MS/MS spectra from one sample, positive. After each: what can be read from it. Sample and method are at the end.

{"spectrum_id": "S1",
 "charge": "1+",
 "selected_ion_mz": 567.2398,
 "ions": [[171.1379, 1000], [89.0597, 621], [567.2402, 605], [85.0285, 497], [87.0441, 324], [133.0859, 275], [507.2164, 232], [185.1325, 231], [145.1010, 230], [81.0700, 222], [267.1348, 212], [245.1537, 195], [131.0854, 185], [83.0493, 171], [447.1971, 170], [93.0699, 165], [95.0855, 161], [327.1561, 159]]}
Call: Best ion formula, uncertain: C26H40NaO12+. Elutes at 5.4 min.
Annotated peaks: 567.2402 C26H40NaO12+ precursor; 447.1971 C22H32NaO8+; 327.1561 C18H24NaO4+; 267.1348 C16H20NaO2+; 245.1537 C16H21O2+; 185.1325 C14H17+; 171.1379 C10H19O2+; 145.1010 C11H13+; 131.0854 C10H11+; 95.0855 C7H11+; 93.0699 C7H9+; 89.0597 C4H9O2+; 87.0441 C4H7O2+; 85.0285 C4H5O2+; 83.0493 C5H7O+; 81.0700 C6H9+

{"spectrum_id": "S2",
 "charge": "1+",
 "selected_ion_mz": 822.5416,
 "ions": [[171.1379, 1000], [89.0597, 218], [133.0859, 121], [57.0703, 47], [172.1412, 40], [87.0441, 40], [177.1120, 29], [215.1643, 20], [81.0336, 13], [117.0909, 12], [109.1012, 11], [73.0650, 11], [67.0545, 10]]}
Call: Likely CCCCCCCC(=O)OCCOCCOCCOCCOCCOCCOCCOCCOCCOCCOCCOCCOCCOCCOCCO (C38H76O17, [M+NH4]+). Class: Fatty Acyls. Elutes at 5.3 min.
Annotated peaks: 171.1379 C10H19O2+; 89.0597 C4H9O2+; 57.0703 C4H9+
Possible structures for C38H76O17 [M+NH4]+ (probability): CCCCCCCC(=O)OCCOCCOCCOCCOCCOCCOCCOCCOCCOCCOCCOCCOCCOCCOCCO: 73%; CCCCC(CC)C(=O)OCCOCCOCCOCCOCCOCCOCCOCCOCCOCCOCCOCCOCCOCCOCCO: 4%; other: 23%

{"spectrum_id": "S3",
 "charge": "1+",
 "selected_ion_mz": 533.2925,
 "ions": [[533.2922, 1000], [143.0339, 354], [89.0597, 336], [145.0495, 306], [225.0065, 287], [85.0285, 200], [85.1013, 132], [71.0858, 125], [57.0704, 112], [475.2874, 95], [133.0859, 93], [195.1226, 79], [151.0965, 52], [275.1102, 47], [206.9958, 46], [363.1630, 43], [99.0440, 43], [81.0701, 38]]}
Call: C24H46NaO11+; most likely C24H46O11 as [M+Na]+. No structure assigned. Elutes at 5.3 min.
Annotated peaks: 533.2922 C24H46NaO11+ precursor; 475.2874 C22H44NaO9+ (loss of C2H2O2); 363.1630 C14H28NaO9+; 275.1102 C10H20NaO7+; 195.1226 C8H19O5+; 151.0965 C6H15O4+; 145.0495 C6H9O4+; 143.0339 C6H7O4+; 99.0440 C5H7O2+; 89.0597 C4H9O2+; 85.1013 C6H13+; 85.0285 C4H5O2+; 81.0701 C6H9+; 71.0858 C5H11+; 57.0704 C4H9+
Possible structures for C24H46O11 [M+Na]+ (probability): CCCCCCCC(=O)OCCOCCOCCOCCOCCOCCOCCOCC(=O)O: 26%; CCCCC(CC)C(=O)OCCOCCOCCOCCOCCOCCOCCOCC(=O)O: 14%; other: 60%

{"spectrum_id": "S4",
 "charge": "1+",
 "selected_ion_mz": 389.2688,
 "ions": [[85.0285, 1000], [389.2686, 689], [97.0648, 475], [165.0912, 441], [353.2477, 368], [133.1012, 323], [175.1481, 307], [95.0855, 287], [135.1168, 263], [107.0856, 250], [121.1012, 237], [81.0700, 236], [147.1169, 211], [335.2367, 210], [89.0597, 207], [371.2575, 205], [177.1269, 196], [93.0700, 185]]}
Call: [M+H]+ of C24H36O4; probably 7alpha-hydroxy-3-oxochol-4-en-24-oate, CC(CCC(=O)O)C1CCC2C3C(O)CC4=CC(=O)CCC4(C)C3CCC12C or a near isomer. Class: Steroids and steroid derivatives. Elutes at 5.2 min.
Annotated peaks: 389.2686 C24H37O4+ precursor; 371.2575 C24H35O3+ (loss of H2O); 353.2477 C24H33O2+ (loss of 2 H2O); 335.2367 C24H31O+ (loss of 3 H2O); 177.1269 C12H17O+; 175.1481 C13H19+; 165.0912 C10H13O2+; 147.1169 C11H15+; 135.1168 C10H15+; 121.1012 C9H13+; 107.0856 C8H11+; 97.0648 C6H9O+; 95.0855 C7H11+; 93.0700 C7H9+; 85.0285 C4H5O2+; 81.0700 C6H9+
Possible structures for C24H36O4 [M+H]+ (probability): 7alpha-hydroxy-3-oxochol-4-en-24-oate, CC(CCC(=O)O)C1CCC2C3C(O)CC4=CC(=O)CCC4(C)C3CCC12C: 41%; 6beta-Hydroxy-3-oxochol-4-en-24-oic Acid, CC(CCC(=O)O)C1CCC2C3CC(O)C4=CC(=O)CCC4(C)C3CCC12C: 8%; CC(CCC(=O)O)C1CCC2C3CCC4=CC(=O)CCC4(C)C3(O)CCC12C: 5%; 12beta-Hydroxy-3-oxochol-4-en-24-oic Acid, CC(CCC(=O)O)C1CCC2C3CCC4=CC(=O)CCC4(C)C3CC(O)C12C: 4%; other: 42%

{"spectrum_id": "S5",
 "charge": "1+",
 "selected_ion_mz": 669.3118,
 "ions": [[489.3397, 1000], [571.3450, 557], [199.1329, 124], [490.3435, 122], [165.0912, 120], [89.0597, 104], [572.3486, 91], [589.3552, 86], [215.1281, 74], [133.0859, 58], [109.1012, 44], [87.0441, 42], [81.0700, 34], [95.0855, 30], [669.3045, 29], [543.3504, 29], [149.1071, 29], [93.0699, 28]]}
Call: C28H54NaO14S+; most likely C28H54O14S as [M+Na]+. No structure assigned. Another ion of the same compound would help confirm this. Elutes at 5.4 min.
Annotated peaks: 589.3552 C28H54NaO11+ (loss of SO3); 571.3450 C28H52NaO10+ (loss of H2O4S); 489.3397 C24H50NaO8+; 215.1281 C11H19O4+; 199.1329 C11H19O3+; 165.0912 C10H13O2+; 109.1012 C8H13+; 89.0597 C4H9O2+; 87.0441 C4H7O2+

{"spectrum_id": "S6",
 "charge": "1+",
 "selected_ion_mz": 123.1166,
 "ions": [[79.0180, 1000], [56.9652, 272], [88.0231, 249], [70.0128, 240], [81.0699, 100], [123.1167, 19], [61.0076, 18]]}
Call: Best ion formula, uncertain: C9H15+. Much of the strong signal is not assigned to this ion. Elutes at 5.2 min.

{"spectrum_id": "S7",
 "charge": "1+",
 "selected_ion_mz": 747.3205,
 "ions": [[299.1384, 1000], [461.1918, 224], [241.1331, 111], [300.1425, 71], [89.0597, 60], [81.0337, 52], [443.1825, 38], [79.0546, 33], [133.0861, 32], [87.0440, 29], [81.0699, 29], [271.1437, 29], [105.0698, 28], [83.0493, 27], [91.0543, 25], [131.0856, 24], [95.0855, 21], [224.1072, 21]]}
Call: Tentatively C=CC1=C(C)C(=Cc2[nH]c(Cc3[nH]c(C=C4NC(=O)C(C)=C4C=C)c(C)c3CCC(=O)OCC3OC(O)C(O)C(O)C3O)c(CCC(=O)O)c2C)NC1=O or a related isomer (C39H46N4O11, [M+H]+). Elutes at 5.2 min.
Annotated peaks: 461.1918 C23H29N2O8+; 299.1384 C17H19N2O3+; 241.1331 C15H17N2O+; 81.0337 C5H5O+
Possible structures for C39H46N4O11 [M+H]+ (probability): C=CC1=C(C)C(=Cc2[nH]c(Cc3[nH]c(C=C4NC(=O)C(C)=C4C=C)c(C)c3CCC(=O)OCC3OC(O)C(O)C(O)C3O)c(CCC(=O)O)c2C)NC1=O: 8%; C=CC1=C(C)C(=Cc2[nH]c(Cc3[nH]c(C=C4NC(=O)C(C)=C4C=C)c(C)c3CCC(=O)O)c(CCC(=O)OC3OC(CO)C(O)C(O)C3O)c2C)NC1=O: 8%; C=CC1=C(C)C(=Cc2[nH]c(Cc3[nH]c(C=C4NC(=O)C(C)=C4C=C)c(C)c3CCC(=O)O)c(CCC(=O)OC3C(O)OC(CO)C(O)C3O)c2C)NC1=O (in silico): 3%; other: 81%

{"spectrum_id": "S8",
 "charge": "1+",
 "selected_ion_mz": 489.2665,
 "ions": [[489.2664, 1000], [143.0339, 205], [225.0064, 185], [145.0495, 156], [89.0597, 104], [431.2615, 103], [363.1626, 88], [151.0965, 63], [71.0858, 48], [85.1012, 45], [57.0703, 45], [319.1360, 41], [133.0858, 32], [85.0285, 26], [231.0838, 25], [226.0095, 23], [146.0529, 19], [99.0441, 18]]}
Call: C22H42NaO10+; most likely C22H42O10 as [M+Na]+. No structure assigned. Elutes at 5.2 min.
Annotated peaks: 489.2664 C22H42NaO10+ precursor; 431.2615 C20H40NaO8+ (loss of C2H2O2); 363.1626 C14H28NaO9+; 319.1360 C12H24NaO8+; 231.0838 C8H16NaO6+; 151.0965 C6H15O4+; 145.0495 C6H9O4+; 143.0339 C6H7O4+; 99.0441 C5H7O2+; 89.0597 C4H9O2+; 85.1012 C6H13+; 85.0285 C4H5O2+; 71.0858 C5H11+; 57.0703 C4H9+
Possible structures for C22H42O10 [M+Na]+ (probability): CCCCCCCC(=O)OCCOCCOCCOCCOCCOCCOCC(=O)O: 11%; CCCCC(CC)C(=O)OCCOCCOCCOCCOCCOCCOCC(=O)O: 10%; other: 79%

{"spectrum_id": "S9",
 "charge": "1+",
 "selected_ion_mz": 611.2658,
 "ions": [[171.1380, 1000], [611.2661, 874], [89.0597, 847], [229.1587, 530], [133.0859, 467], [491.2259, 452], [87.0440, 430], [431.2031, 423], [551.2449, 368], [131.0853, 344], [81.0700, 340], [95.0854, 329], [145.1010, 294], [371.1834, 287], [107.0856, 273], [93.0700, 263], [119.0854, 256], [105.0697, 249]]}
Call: Best ion formula, uncertain: C28H44NaO13+. Elutes at 5.4 min.
Annotated peaks: 611.2661 C28H44NaO13+ precursor; 551.2449 C26H40NaO11+ (loss of C2H4O2); 431.2031 C22H32NaO7+; 371.1834 C20H28NaO5+; 229.1587 C16H21O+; 171.1380 C10H19O2+; 145.1010 C11H13+; 131.0853 C10H11+; 119.0854 C9H11+; 107.0856 C8H11+; 105.0697 C8H9+; 95.0854 C7H11+; 93.0700 C7H9+; 89.0597 C4H9O2+; 87.0440 C4H7O2+; 81.0700 C6H9+

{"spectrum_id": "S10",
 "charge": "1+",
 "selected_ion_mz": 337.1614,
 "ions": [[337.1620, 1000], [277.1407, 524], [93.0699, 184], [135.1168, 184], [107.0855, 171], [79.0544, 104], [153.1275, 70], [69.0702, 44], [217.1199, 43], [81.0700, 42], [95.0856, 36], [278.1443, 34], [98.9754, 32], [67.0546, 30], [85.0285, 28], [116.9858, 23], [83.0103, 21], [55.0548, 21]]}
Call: C16H26NaO6+; most likely C16H26O6 as [M+Na]+. No structure assigned. Elutes at 5.4 min.
Annotated peaks: 337.1620 C16H26NaO6+ precursor; 277.1407 C14H22NaO4+ (loss of C2H4O2); 217.1199 C12H18NaO2+; 153.1275 C10H17O+; 135.1168 C10H15+; 107.0855 C8H11+; 95.0856 C7H11+; 93.0699 C7H9+; 85.0285 C4H5O2+; 83.0103 C2H4NaO2+; 81.0700 C6H9+; 79.0544 C6H7+; 69.0702 C5H9+; 67.0546 C5H7+
Possible structures for C16H26O6 [M+Na]+ (probability): CC(=O)OCC(C)C1CC(OC(C)=O)C(C)C1COC(C)=O: 24%; CC(=O)OCC1(C)CCCC(OC(C)=O)C1(C)COC(C)=O: 11%; CC(=O)OC1CC(C)(C(C)C)CC(OC(C)=O)C1OC(C)=O: 8%; CC(=O)OCC(OC(C)=O)C(C)(C)C(C=C(C)C)OC(C)=O: 8%; other: 49%

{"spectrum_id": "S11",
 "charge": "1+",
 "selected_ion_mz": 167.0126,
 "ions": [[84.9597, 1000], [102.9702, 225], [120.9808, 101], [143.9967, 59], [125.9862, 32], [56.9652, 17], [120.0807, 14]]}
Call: Likely inorganic or metal-containing ion. Elutes at 5.3 min.

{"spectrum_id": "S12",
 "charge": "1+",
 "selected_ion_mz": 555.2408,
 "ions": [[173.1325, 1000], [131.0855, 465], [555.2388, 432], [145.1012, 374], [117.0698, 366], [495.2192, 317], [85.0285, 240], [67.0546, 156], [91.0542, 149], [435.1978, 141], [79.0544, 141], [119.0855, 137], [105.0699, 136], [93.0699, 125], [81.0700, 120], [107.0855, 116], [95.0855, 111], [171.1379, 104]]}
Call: C25H40NaO12+; most likely C25H40O12 as [M+Na]+. No structure assigned. Another ion of the same compound would help confirm this. Elutes at 5.4 min.
Annotated peaks: 555.2388 C25H40NaO12+ precursor; 495.2192 C23H36NaO10+ (loss of C2H4O2); 435.1978 C21H32NaO8+; 173.1325 C13H17+; 171.1379 C10H19O2+; 145.1012 C11H13+; 131.0855 C10H11+; 119.0855 C9H11+; 117.0698 C9H9+; 107.0855 C8H11+; 105.0699 C8H9+; 95.0855 C7H11+; 93.0699 C7H9+; 91.0542 C7H7+; 85.0285 C4H5O2+; 81.0700 C6H9+; 79.0544 C6H7+; 67.0546 C5H7+

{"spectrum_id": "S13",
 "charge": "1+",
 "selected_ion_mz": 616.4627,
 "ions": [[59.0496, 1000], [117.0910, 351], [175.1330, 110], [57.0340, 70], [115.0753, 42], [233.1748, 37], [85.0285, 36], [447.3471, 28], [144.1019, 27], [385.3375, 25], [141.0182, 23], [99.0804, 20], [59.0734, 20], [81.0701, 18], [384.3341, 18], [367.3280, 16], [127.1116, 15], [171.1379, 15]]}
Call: Likely PPG (10), CC(O)COC(C)COC(C)COC(C)COC(C)COC(C)COC(C)COC(C)COC(C)COC(C)CO (C30H62O11, [M+NH4]+). Class: Organooxygen compounds. Elutes at 5.2 min.
Annotated peaks: 175.1330 C9H19O3+; 117.0910 C6H13O2+; 115.0753 C6H11O2+; 59.0496 C3H7O+; 57.0340 C3H5O+
Possible structures for C30H62O11 [M+NH4]+ (probability): PPG (10), CC(O)COC(C)COC(C)COC(C)COC(C)COC(C)COC(C)COC(C)COC(C)COC(C)CO: 80%; CC(O)COC(C)COC(C)COC(C)COC(C)COCC(C)OCC(C)OCC(C)OCC(C)OCC(C)O: 6%; other: 14%

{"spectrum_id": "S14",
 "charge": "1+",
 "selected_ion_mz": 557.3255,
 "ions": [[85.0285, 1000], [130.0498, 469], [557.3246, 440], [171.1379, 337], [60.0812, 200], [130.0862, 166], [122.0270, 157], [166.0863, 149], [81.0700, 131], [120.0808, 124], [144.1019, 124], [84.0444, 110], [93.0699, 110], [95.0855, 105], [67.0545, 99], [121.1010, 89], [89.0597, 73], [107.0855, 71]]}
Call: Formula candidates: C28H49N2O7S+ 0.15. Fragments with one fitting formula: 171.1379 C10H19O2+, 144.1019 C7H14NO2+, 130.0862 C6H12NO2+, 130.0498 C5H8NO3+, 121.1010 C9H13+, 120.0808 C8H10N+, 107.0855 C8H11+, 95.0855 C7H11+, 93.0699 C7H9+, 89.0597 C4H9O2+, 85.0285 C4H5O2+, 84.0444 C4H6NO+, 81.0700 C6H9+, 67.0545 C5H7+, 60.0812 C3H10N+. Often a marker: 85.0285 (the acylcarnitine marker); isomers are possible. Elutes at 5.3 min.

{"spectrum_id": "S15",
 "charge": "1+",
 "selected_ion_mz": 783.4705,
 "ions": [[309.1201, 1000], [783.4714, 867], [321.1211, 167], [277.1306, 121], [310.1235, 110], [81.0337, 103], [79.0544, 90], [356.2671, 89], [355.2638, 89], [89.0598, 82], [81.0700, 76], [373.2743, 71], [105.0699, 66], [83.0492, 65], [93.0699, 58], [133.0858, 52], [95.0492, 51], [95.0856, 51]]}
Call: The ion is C36H72NaO16+. Another ion of the same compound would help confirm this. Elutes at 5.3 min.

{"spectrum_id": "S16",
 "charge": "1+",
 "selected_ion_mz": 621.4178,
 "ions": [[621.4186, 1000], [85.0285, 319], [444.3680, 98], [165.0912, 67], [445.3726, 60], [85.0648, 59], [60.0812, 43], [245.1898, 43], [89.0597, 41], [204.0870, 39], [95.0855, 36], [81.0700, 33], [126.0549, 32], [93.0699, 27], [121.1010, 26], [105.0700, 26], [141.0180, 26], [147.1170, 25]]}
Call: Tentatively CCCCCCCCCCOCCOCCOCCOCCOCCOCCOCCOCCOCCOCCO or a related isomer (C30H62O11, [M+Na]+). This scan alone may not settle the call. Elutes at 5.2 min.
Annotated peaks: 621.4186 C30H62NaO11+ precursor; 245.1898 C17H25O+; 165.0912 C10H13O2+; 147.1170 C11H15+; 141.0180 C6H5O4+; 121.1010 C9H13+; 105.0700 C8H9+; 95.0855 C7H11+; 93.0699 C7H9+; 89.0597 C4H9O2+; 85.0648 C5H9O+; 85.0285 C4H5O2+; 81.0700 C6H9+
Possible structures for C30H62O11 [M+Na]+ (probability): CCCCCCCCCCOCCOCCOCCOCCOCCOCCOCCOCCOCCOCCO: 62%; other: 38%

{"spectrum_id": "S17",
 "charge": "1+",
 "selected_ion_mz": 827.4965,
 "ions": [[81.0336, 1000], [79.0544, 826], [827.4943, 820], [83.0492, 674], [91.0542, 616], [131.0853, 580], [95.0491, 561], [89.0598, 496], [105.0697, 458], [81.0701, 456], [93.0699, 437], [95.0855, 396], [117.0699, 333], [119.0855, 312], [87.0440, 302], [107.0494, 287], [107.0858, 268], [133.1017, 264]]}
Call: Tentatively CCCCCCCC(=O)OCCOCCOCCOCCOCCOCCOCCOCCOCCOCCOCCOCCOCCOCCOCCO (C38H76O17, [M+Na]+). Class: Fatty Acyls. Another ion of the same compound would help confirm this. Elutes at 5.3 min.
Annotated peaks: 827.4943 C38H76NaO17+ precursor; 131.0853 C10H11+; 119.0855 C9H11+; 117.0699 C9H9+; 107.0858 C8H11+; 107.0494 C7H7O+; 105.0697 C8H9+; 95.0855 C7H11+; 95.0491 C6H7O+; 93.0699 C7H9+; 91.0542 C7H7+; 89.0598 C4H9O2+; 87.0440 C4H7O2+; 83.0492 C5H7O+; 81.0701 C6H9+; 81.0336 C5H5O+; 79.0544 C6H7+

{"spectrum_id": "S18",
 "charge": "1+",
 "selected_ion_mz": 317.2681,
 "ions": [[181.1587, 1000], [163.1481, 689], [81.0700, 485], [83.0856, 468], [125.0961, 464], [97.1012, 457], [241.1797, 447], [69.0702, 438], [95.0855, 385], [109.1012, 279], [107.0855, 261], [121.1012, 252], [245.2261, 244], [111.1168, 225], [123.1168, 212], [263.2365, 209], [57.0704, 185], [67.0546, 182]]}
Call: C18H37O4+; most likely C18H36O4 as [M+H]+. No structure assigned. Class: Fatty Acyls. Elutes at 5.4 min.
Annotated peaks: 263.2365 C18H31O+ (loss of 3 H2O); 245.2261 C18H29+ (loss of H8O4); 163.1481 C12H19+; 125.0961 C8H13O+; 123.1168 C9H15+; 121.1012 C9H13+; 111.1168 C8H15+; 109.1012 C8H13+; 107.0855 C8H11+; 97.1012 C7H13+; 95.0855 C7H11+; 83.0856 C6H11+; 81.0700 C6H9+; 69.0702 C5H9+; 67.0546 C5H7+; 57.0704 C4H9+

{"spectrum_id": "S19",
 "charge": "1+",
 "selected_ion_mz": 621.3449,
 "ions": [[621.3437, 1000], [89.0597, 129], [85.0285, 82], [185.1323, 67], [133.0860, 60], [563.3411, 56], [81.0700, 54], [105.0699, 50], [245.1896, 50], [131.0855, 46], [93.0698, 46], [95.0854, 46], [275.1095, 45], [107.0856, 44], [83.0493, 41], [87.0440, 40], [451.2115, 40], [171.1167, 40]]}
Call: Tentatively CCCCCCCC(=O)OCCOCCOCCOCCOCCOCCOCCOCCOCCOCC(=O)O (C28H54O13, [M+Na]+). Class: Carboxylic acids and derivatives. Another ion of the same compound would help confirm this. Elutes at 5.3 min.
Annotated peaks: 621.3437 C28H54NaO13+ precursor; 275.1095 C10H20NaO7+; 245.1896 C17H25O+; 185.1323 C14H17+; 171.1167 C13H15+; 131.0855 C10H11+; 107.0856 C8H11+; 105.0699 C8H9+; 95.0854 C7H11+; 93.0698 C7H9+; 89.0597 C4H9O2+; 87.0440 C4H7O2+; 85.0285 C4H5O2+; 83.0493 C5H7O+; 81.0700 C6H9+

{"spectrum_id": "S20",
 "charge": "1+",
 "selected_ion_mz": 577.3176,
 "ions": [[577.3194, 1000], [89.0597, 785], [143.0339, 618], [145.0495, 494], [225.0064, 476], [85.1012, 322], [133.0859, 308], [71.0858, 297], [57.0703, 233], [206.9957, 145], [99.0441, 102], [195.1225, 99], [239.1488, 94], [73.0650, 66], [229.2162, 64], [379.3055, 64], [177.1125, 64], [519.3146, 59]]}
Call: C26H50NaO12+; most likely C26H50O12 as [M+Na]+. No structure assigned. Elutes at 5.3 min.
Annotated peaks: 577.3194 C26H50NaO12+ precursor; 379.3055 C20H43O6+; 239.1488 C10H23O6+; 229.2162 C14H29O2+; 195.1225 C8H19O5+; 177.1125 C8H17O4+; 145.0495 C6H9O4+; 143.0339 C6H7O4+; 99.0441 C5H7O2+; 89.0597 C4H9O2+; 85.1012 C6H13+; 73.0650 C4H9O+; 71.0858 C5H11+; 57.0703 C4H9+
Possible structures for C26H50O12 [M+Na]+ (probability): CCCCCCCC(=O)OCCOCCOCCOCCOCCOCCOCCOCCOCC(=O)O: 33%; CCCCC(CC)C(=O)OCCOCCOCCOCCOCCOCCOCCOCCOCC(=O)O: 19%; other: 48%

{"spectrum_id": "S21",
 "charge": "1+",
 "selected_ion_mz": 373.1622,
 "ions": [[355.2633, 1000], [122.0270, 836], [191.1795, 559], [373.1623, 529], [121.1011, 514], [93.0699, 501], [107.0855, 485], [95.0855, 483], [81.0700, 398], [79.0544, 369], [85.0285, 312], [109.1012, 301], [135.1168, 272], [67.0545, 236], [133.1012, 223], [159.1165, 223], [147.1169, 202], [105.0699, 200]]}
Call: Best ion formula, uncertain: C19H26NaO6+. Elutes at 5.4 min.
Annotated peaks: 373.1623 C19H26NaO6+ precursor; 191.1795 C14H23+; 159.1165 C12H15+; 147.1169 C11H15+; 135.1168 C10H15+; 121.1011 C9H13+; 109.1012 C8H13+; 107.0855 C8H11+; 105.0699 C8H9+; 95.0855 C7H11+; 93.0699 C7H9+; 85.0285 C4H5O2+; 81.0700 C6H9+; 79.0544 C6H7+; 67.0545 C5H7+

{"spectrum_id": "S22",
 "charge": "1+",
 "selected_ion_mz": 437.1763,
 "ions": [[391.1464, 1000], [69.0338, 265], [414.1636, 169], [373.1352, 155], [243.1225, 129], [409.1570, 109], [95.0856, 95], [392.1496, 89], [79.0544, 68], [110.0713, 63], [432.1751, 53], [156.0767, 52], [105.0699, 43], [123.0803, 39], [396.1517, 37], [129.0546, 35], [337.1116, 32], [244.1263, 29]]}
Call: Fragments with one fitting formula: 156.0767 C6H10N3O2+, 110.0713 C5H8N3+, 95.0856 C7H11+, 79.0544 C6H7+, 69.0338 C4H5O+. Elutes at 5.3 min.

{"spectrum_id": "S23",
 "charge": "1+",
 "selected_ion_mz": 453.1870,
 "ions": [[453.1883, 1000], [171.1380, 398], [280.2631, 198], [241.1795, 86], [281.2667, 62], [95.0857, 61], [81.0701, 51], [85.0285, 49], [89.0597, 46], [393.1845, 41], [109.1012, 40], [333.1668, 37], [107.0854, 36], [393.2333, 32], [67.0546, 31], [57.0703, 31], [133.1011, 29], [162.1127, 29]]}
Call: Best ion formula, uncertain: C24H30NaO7+. Another ion of the same compound would help confirm this. Elutes at 5.2 min.
Annotated peaks: 453.1883 C24H30NaO7+ precursor; 333.1668 C17H26NaO5+; 241.1795 C14H25O3+; 171.1380 C10H19O2+; 109.1012 C8H13+; 107.0854 C8H11+; 95.0857 C7H11+; 85.0285 C4H5O2+; 81.0701 C6H9+; 67.0546 C5H7+; 57.0703 C4H9+

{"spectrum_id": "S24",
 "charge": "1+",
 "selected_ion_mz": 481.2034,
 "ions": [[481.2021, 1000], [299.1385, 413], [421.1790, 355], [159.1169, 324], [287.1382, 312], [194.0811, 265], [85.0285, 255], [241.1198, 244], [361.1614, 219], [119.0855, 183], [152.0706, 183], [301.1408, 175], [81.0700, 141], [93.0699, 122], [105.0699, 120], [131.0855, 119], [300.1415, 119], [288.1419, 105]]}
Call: C22H34NaO10+; most likely C22H34O10 as [M+Na]+. No structure assigned. This scan alone may not settle the call. Elutes at 5.2 min.
Annotated peaks: 481.2021 C22H34NaO10+ precursor; 361.1614 C18H26NaO6+; 301.1408 C16H22NaO4+; 241.1198 C14H18NaO2+; 159.1169 C12H15+; 131.0855 C10H11+; 119.0855 C9H11+; 105.0699 C8H9+; 93.0699 C7H9+; 85.0285 C4H5O2+; 81.0700 C6H9+

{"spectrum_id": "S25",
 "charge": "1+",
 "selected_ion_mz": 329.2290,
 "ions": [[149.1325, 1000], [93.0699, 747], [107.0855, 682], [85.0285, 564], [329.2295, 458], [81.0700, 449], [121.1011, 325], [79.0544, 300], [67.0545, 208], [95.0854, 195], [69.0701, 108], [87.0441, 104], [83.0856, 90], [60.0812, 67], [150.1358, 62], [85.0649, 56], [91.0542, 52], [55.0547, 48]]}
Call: Best ion formula, uncertain: C16H34NaO5+. Another ion of the same compound would help confirm this. Elutes at 5.4 min.
Annotated peaks: 329.2295 C16H34NaO5+ precursor; 149.1325 C11H17+; 121.1011 C9H13+; 107.0855 C8H11+; 95.0854 C7H11+; 93.0699 C7H9+; 91.0542 C7H7+; 87.0441 C4H7O2+; 85.0649 C5H9O+; 85.0285 C4H5O2+; 83.0856 C6H11+; 81.0700 C6H9+; 79.0544 C6H7+; 69.0701 C5H9+; 67.0545 C5H7+; 55.0547 C4H7+

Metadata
Organism or sample type: Homo sapiens
MS platform: Q Exactive
Study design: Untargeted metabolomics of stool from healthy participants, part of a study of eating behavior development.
Material: stool
Extract: ethanol-water (9:1)
Method: C18 RP-UHPLC, Q Exactive, positive mode
Clinical group: healthy
Study: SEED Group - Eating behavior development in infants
